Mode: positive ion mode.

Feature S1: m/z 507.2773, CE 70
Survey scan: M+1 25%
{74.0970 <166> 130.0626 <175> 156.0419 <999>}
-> Small ions: 74.0970 C4H12N+. Tentative formulas, best first: C23H40N4NaO7+ 0.09. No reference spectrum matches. Observed at 4.8 min.

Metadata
Source: Mus musculus
Instrument: Thermo Q Exactive Orbitrap
Preparation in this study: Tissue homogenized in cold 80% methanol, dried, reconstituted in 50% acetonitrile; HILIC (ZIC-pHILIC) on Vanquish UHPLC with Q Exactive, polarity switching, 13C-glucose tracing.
Study design: Atlas of fetal mouse metabolism during mid-to-late gestation in normal and diabetic (Akita) pregnancy using 13C-glucose infusion. Fetal tissues were harvested at several embryonic days and infusion time points. This dataset covers placenta samples from wild type and Akita dams.
Method: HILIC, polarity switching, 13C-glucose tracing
Genotype: Akita (diabetic dam)
Material: placenta
This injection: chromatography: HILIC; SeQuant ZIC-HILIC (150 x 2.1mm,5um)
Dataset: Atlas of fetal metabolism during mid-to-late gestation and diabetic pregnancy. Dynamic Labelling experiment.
